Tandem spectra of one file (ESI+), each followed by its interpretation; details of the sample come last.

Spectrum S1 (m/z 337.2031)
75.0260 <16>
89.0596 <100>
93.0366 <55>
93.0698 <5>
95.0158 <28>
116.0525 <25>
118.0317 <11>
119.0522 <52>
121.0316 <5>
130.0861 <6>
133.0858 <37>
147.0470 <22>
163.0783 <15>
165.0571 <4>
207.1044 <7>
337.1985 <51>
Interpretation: Fragments with one fitting formula: 130.0861 C6H12NO2+, 93.0698 C7H9+, 89.0596 C4H9O2+. Commonly read as 89.0596 (polyethylene glycol unit), though other structures fit. RT = 5.8 min

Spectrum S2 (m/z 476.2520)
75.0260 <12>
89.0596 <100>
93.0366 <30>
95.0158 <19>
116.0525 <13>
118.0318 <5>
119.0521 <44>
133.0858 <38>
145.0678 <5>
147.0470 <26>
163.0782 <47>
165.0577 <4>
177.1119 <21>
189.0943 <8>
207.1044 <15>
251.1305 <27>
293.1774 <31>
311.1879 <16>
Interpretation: Fragments with one fitting formula: 89.0596 C4H9O2+. Commonly read as 89.0596 (polyethylene glycol unit), though other structures fit. RT = 5.8 min

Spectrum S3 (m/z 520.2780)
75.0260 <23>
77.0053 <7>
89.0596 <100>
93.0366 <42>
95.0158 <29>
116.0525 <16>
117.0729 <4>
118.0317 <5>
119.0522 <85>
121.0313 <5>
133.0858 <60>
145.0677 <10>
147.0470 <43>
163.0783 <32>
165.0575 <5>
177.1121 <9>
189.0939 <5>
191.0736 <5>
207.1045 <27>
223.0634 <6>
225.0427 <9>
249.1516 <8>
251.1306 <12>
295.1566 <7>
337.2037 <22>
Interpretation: Fragments with one fitting formula: 89.0596 C4H9O2+. Commonly read as 89.0596 (polyethylene glycol unit), though other structures fit. Formula candidates: C21H46NO11S+ (score 0.09, explains 100%). RT = 5.9 min

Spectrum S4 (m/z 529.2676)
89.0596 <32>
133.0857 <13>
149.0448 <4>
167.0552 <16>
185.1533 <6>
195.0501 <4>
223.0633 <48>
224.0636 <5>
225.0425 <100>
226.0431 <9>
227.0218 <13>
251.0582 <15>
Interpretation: Fragments with one fitting formula: 89.0596 C4H9O2+. Commonly read as 89.0596 (polyethylene glycol unit), though other structures fit. RT = 5.9 min

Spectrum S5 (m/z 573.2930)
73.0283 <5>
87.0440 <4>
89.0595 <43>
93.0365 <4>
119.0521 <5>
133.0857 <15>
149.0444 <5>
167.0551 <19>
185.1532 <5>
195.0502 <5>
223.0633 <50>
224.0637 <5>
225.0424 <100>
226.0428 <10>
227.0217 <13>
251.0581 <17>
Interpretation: Fragments with one fitting formula: 89.0595 C4H9O2+. Commonly read as 89.0595 (polyethylene glycol unit), though other structures fit. RT = 5.9 min

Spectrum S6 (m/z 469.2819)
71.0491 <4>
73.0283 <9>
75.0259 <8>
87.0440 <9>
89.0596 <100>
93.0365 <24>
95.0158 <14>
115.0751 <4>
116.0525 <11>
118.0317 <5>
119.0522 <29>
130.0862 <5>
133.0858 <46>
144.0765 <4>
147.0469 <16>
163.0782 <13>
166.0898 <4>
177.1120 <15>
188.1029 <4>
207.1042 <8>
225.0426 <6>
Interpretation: Fragments with one fitting formula: 89.0596 C4H9O2+, 87.0440 C4H7O2+, 73.0283 C3H5O2+. Commonly read as 89.0596 (polyethylene glycol unit), though other structures fit. Formula candidates: C22H45O8S+ (score 0.10, explains 84%). RT = 5.9 min

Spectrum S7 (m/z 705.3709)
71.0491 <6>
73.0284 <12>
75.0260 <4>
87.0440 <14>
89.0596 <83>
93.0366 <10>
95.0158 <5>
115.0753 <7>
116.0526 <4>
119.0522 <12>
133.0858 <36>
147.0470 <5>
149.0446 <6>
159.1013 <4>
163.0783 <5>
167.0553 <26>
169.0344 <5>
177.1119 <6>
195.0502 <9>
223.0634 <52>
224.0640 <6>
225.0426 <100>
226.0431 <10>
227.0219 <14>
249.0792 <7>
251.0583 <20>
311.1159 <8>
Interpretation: Fragments with one fitting formula: 149.0446 C5H9O5+, 115.0753 C6H11O2+, 89.0596 C4H9O2+, 87.0440 C4H7O2+, 73.0284 C3H5O2+, 71.0491 C4H7O+. Commonly read as 89.0596 (polyethylene glycol unit), though other structures fit. RT = 5.9 min

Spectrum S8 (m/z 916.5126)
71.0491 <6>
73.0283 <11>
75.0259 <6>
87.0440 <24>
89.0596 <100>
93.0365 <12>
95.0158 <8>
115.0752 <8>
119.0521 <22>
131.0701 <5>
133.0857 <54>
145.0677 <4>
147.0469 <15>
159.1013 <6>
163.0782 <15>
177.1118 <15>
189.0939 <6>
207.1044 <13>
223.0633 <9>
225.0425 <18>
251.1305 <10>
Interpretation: Fragments with one fitting formula: 159.1013 C8H15O3+, 115.0752 C6H11O2+, 89.0596 C4H9O2+, 87.0440 C4H7O2+, 73.0283 C3H5O2+, 71.0491 C4H7O+. Commonly read as 89.0596 (polyethylene glycol unit), though other structures fit. RT = 5.9 min

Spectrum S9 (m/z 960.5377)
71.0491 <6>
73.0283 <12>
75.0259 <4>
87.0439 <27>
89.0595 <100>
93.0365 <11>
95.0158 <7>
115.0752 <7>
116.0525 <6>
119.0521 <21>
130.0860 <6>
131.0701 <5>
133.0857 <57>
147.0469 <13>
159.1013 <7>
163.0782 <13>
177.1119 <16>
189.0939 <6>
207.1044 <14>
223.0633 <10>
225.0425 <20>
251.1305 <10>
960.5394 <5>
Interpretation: Fragments with one fitting formula: 159.1013 C8H15O3+, 131.0701 C6H11O3+, 130.0860 C6H12NO2+, 115.0752 C6H11O2+, 89.0595 C4H9O2+, 87.0439 C4H7O2+, 73.0283 C3H5O2+, 71.0491 C4H7O+. Commonly read as 89.0595 (polyethylene glycol unit), though other structures fit. RT = 5.9 min

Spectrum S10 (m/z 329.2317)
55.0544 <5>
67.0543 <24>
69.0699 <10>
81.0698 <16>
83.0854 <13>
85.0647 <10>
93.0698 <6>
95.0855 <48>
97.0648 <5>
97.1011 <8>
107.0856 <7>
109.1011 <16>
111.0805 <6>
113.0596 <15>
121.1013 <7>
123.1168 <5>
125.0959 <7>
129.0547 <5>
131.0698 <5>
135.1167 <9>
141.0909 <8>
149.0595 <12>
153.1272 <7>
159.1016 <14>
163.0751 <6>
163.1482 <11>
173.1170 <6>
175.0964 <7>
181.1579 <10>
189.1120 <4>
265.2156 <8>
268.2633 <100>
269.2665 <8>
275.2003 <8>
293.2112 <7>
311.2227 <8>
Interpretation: Composition C18H33O5+; not identified further. Confidence 0.98. RT = 6.0 min.
Peaks:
  55.0544 = C4H7+
  67.0543 = C5H7+
  69.0699 = C5H9+
  81.0698 = C6H9+
  83.0854 = C6H11+
  85.0647 = C5H9O+
  93.0698 = C7H9+
  95.0855 = C7H11+
  97.0648 = C6H9O+
  97.1011 = C7H13+
  107.0856 = C8H11+
  109.1011 = C8H13+
  111.0805 = C7H11O+
  113.0596 = C6H9O2+
  121.1013 = C9H13+
  123.1168 = C9H15+
  125.0959 = C8H13O+
  129.0547 = C6H9O3+
  131.0698 = C6H11O3+
  135.1167 = C10H15+
  141.0909 = C8H13O2+
  149.0595 = C9H9O2+
  153.1272 = C10H17O+
  159.1016 = C8H15O3+
  163.0751 = C10H11O2+
  163.1482 = C12H19+
  173.1170 = C9H17O3+
  175.0964 = C8H15O4+
  181.1579 = C12H21O+
  189.1120 = C9H17O4+
  265.2156 = C17H29O2+ loss of CH2O2 + H2O
  275.2003 = C18H27O2+ loss of 3 H2O
  293.2112 = C18H29O3+ loss of 2 H2O

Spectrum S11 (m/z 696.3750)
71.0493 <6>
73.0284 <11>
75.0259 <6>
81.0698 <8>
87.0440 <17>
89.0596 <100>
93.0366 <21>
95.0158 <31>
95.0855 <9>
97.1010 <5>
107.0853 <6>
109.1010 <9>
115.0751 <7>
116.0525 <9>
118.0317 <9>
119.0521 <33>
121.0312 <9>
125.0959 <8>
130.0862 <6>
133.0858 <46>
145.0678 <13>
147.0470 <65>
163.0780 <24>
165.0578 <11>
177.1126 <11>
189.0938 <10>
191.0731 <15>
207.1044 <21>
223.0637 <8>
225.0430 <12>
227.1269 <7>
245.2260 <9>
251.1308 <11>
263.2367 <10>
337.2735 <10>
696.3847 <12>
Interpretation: Fragments with one fitting formula: 130.0862 C6H12NO2+, 125.0959 C8H13O+, 115.0751 C6H11O2+, 109.1010 C8H13+, 107.0853 C8H11+, 97.1010 C7H13+, 95.0855 C7H11+, 89.0596 C4H9O2+, 87.0440 C4H7O2+, 81.0698 C6H9+, 73.0284 C3H5O2+, 71.0493 C4H7O+. Commonly read as 89.0596 (polyethylene glycol unit), though other structures fit. Formula candidates: C36H58NO10S+ (score 0.12, explains 100%). RT = 6.1 min

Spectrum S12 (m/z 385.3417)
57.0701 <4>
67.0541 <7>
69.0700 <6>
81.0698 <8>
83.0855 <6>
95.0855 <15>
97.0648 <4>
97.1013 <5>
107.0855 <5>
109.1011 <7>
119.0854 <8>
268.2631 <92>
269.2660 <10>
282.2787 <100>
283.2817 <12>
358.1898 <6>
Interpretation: Best ion formula, uncertain: C22H45N2O3+. Confidence 0.58. RT = 6.1 min.
Structure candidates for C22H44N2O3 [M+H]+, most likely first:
  2-[dimethyl-[3-(pentadecanoylamino)propyl]azaniumyl]acetate, CCCCCCCCCCCCCCC(=O)NCCC[N+](C)(C)CC(=O)[O-] 0.20
  not listed 0.80
Peaks:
  57.0701 = C4H9+
  67.0541 = C5H7+
  69.0700 = C5H9+
  81.0698 = C6H9+
  83.0855 = C6H11+
  95.0855 = C7H11+
  97.0648 = C6H9O+
  97.1013 = C7H13+
  107.0855 = C8H11+
  109.1011 = C8H13+
  119.0854 = C9H11+
  268.2631 = C17H34NO+
  282.2787 = C18H36NO+

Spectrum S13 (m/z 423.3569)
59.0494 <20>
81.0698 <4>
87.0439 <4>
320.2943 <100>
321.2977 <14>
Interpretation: [M+H]+ of C25H46N2O3; a weak lead is CCCCCC=CCC=CCCCCCCCC(=O)NCCC[N+](C)(C)CC(=O)[O-] or something close to it. Confidence 0.60. RT = 6.2 min.
Structure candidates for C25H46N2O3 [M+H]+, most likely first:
  CCCCCC=CCC=CCCCCCCCC(=O)NCCC[N+](C)(C)CC(=O)[O-] 0.60
  not listed 0.40
Peaks:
  59.0494 = C3H7O+
  81.0698 = C6H9+
  87.0439 = C4H7O2+
  320.2943 = C21H38NO+

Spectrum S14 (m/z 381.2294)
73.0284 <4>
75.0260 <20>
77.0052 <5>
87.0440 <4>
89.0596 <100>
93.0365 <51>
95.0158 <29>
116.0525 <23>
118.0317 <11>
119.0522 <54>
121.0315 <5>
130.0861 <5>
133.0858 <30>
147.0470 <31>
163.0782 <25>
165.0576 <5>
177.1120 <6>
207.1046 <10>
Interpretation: Fragments with one fitting formula: 130.0861 C6H12NO2+, 89.0596 C4H9O2+. Commonly read as 89.0596 (polyethylene glycol unit), though other structures fit. Formula candidates: C18H37O6S+ (score 0.15, explains 85%). RT = 6.4 min

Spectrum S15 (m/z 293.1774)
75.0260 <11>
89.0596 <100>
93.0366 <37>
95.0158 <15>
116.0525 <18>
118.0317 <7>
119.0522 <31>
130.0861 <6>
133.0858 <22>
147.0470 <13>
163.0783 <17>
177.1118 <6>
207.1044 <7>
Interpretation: Formula candidates: C14H29O4S+ (score 0.63, explains 83%). Top candidate: [M+H]+ of C14H28O4S. If C14H29O4S+: fragments: 207.1044 C9H19O3S+, 163.0783 C7H15O2S+, 147.0470 C6H11O2S+, 119.0522 C5H11OS+, 95.0158 C2H7O2S+, 93.0366 C3H9OS+, 75.0260 C3H7S+. RT = 6.4 min

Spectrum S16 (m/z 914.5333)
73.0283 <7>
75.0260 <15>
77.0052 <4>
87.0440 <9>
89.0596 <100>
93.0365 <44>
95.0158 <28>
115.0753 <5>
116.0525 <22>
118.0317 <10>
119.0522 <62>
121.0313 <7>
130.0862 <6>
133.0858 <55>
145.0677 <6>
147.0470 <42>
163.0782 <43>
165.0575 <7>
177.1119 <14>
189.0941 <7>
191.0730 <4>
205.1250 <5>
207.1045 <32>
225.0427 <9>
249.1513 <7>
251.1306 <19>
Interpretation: Fragments with one fitting formula: 130.0862 C6H12NO2+, 115.0753 C6H11O2+, 89.0596 C4H9O2+, 87.0440 C4H7O2+, 73.0283 C3H5O2+. Commonly read as 89.0596 (polyethylene glycol unit), though other structures fit. RT = 6.4 min

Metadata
Source given for the study: built environment
MS platform: Q Exactive
Surface location: building_door_handle
Material: metal surface swab
Extract: 50% ethanol
Method: C18 positive ESI Q Exactive Plus
Setting: research building
Study: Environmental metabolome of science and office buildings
